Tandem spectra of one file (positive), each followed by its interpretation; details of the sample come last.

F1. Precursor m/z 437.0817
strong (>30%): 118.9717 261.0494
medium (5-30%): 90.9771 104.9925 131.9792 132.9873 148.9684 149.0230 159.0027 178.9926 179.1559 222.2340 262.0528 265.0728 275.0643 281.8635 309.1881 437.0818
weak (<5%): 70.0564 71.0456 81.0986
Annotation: Neutral losses: C6H8O6 to 261.0494. By mass alone: 149.0230 C8H5O3+. Elutes at 2.9 min.

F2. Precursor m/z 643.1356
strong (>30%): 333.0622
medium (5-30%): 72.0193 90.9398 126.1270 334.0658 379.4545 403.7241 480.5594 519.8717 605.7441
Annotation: Likely Sulfadimethoxine, COc1cc(NS(=O)(=O)c2ccc(N)cc2)nc(OC)n1 (C12H14N4O4S, [2M+Na]+). This ion alone may not settle the call. Elutes at 3.4 min.
Peak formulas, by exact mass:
- 126.1270 C8H16N+

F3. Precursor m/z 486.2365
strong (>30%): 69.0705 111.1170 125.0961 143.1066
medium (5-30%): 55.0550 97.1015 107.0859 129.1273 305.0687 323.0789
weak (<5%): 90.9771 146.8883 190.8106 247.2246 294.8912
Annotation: By mass alone: 143.1066 C8H15O2+, 129.1273 C8H17O+, 125.0961 C8H13O+, 111.1170 C8H15+, 107.0859 C8H11+, 97.1015 C7H13+. Elutes at 3.5 min.

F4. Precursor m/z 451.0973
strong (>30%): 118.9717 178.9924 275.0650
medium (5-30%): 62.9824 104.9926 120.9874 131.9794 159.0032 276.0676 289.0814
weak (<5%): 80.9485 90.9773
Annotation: Ranked ion formulas (unconfirmed): C21H24O7PS+, score 0.11. Neutral losses: C6H8O6 to 275.0650. Elutes at 3.6 min.

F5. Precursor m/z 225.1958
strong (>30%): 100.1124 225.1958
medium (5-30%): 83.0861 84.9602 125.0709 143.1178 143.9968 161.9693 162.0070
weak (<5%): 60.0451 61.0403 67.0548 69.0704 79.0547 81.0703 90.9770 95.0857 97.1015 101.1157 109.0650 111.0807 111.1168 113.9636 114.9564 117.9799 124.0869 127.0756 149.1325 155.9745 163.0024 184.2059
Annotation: Tentatively Dicyclohexylurea, O=C(NC1CCCCC1)NC1CCCCC1 (C13H24N2O, [M+H]+). Elutes at 4.2 min.
Peak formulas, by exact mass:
- 60.0451 C2H6NO+
- 67.0548 C5H7+
- 69.0704 C5H9+
- 79.0547 C6H7+
- 81.0703 C6H9+
- 83.0861 C6H11+
- 95.0857 C7H11+
- 97.1015 C7H13+
- 100.1124 C6H14N+
- 109.0650 C7H9O+
- 111.0807 C7H11O+
- 111.1168 C8H15+
- 125.0709 C6H9N2O+
- 143.1178 C7H15N2O+
- 149.1325 C11H17+
- 225.1958 C13H25N2O+ precursor
Ranked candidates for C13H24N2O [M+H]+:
- 56% Dicyclohexylurea, O=C(NC1CCCCC1)NC1CCCCC1
- 44% none of these

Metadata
Organism or sample type: Homo sapiens
Acquired on: Q Exactive
Study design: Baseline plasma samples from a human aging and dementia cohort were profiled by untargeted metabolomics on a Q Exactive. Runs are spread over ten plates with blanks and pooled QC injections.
Material: blood plasma
Study: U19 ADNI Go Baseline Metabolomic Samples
Keywords: plasma
MassIVE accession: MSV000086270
